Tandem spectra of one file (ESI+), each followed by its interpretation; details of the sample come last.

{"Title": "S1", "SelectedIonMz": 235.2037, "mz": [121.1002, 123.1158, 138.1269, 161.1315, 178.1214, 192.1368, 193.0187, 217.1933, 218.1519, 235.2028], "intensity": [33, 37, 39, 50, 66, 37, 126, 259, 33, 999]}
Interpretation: C16H27O+; most likely C16H26O as [M+H]+. No structure assigned. Retention 472 s.
Peak formulas, by exact mass: 235.2028 = C16H27O+ (precursor) | 217.1933 = C16H25+ loss of H2O | 161.1315 = C12H17+ loss of C4H10O | 123.1158 = C9H15+ loss of C7H12O | 121.1002 = C9H13+ loss of C7H14O
Structure candidates for C16H26O [M+H]+, most likely first: 40% C=C1CCC2OC2(C)CCCC2C1CC2(C)C | 60% none of these

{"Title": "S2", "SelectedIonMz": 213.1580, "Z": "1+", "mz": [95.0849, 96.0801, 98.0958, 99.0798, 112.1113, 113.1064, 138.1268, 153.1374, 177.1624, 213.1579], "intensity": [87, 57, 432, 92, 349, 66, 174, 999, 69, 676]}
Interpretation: C11H21N2O2+; most likely C11H20N2O2 as [M+H]+. No structure assigned. Retention 484 s.
Peak formulas, by exact mass: 213.1579 = C11H21N2O2+ (precursor) | 153.1374 = C9H17N2+ loss of C2H4O2 | 138.1268 = C9H16N+ loss of C2H5NO2 | 113.1064 = C6H13N2+ loss of C5H8O2 | 112.1113 = C7H14N+ loss of C4H7NO2 | 99.0798 = C6H11O+ loss of C5H10N2O | 98.0958 = C6H12N+ loss of C5H9NO2 | 96.0801 = C6H10N+ loss of C5H11NO2 | 95.0849 = C7H11+ loss of C4H10N2O2

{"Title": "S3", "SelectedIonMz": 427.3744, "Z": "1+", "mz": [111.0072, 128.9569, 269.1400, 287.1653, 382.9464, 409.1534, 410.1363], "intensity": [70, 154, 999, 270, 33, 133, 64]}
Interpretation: Ion formula C26H51O4+; adduct and structure open. A better scan would help confirm this. Some main peaks are unassigned, so the spectrum may be mixed. Retention 483 s.

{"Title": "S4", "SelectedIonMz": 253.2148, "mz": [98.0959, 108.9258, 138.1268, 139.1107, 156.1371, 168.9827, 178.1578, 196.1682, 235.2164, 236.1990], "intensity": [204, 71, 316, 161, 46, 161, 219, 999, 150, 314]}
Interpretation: Low-mass fragments fit 139.1107 C9H15O+. Retention 477 s.

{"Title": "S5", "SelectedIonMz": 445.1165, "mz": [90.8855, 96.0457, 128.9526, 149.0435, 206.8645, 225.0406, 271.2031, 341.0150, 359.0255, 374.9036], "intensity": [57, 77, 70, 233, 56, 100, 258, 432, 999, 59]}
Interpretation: Likely siloxane background ion. Retention 479 s.

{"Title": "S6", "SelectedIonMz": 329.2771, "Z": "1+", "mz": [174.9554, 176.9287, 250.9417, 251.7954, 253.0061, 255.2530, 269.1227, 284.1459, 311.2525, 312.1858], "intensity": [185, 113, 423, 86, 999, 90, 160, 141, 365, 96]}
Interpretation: Best ion formula, uncertain: C18H37N2O3+. This ion alone may not settle the call. Some main peaks are unassigned, so the spectrum may be mixed. Retention 459 s.

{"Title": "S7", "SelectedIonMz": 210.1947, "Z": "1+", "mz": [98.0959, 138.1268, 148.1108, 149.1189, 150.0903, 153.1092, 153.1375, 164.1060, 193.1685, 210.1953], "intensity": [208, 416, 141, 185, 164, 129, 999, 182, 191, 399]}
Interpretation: C12H24N3+; most likely C12H23N3 as [M+H]+. No structure assigned. Retention 486 s.
Peak formulas, by exact mass: 210.1953 = C12H24N3+ (precursor) | 193.1685 = C12H21N2+ loss of NH3 | 153.1375 = C9H17N2+ loss of C3H7N | 149.1189 = C10H15N+• | 138.1268 = C9H16N+ loss of C3H8N2 | 98.0959 = C6H12N+ loss of C6H12N2

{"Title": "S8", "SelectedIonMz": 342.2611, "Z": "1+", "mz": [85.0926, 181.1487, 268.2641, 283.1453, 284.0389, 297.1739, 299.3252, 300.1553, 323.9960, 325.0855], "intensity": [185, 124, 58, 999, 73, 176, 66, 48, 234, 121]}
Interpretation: Best ion formula, uncertain: C19H36NO4+. A better scan would help confirm this. Some main peaks are unassigned, so the spectrum may be mixed. Retention 489 s.

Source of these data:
Sample origin: Mus musculus
Study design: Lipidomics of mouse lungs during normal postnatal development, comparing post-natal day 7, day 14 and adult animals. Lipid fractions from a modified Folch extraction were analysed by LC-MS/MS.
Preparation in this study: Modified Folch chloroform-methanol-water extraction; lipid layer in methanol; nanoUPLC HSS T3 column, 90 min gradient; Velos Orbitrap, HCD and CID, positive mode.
Material: lung
Method: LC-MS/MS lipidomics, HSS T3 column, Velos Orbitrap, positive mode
Strain: C57BL/6J
Project: Lipidomics reveals dramatic lipid compositional changes in the maturing postnatal lung
MassIVE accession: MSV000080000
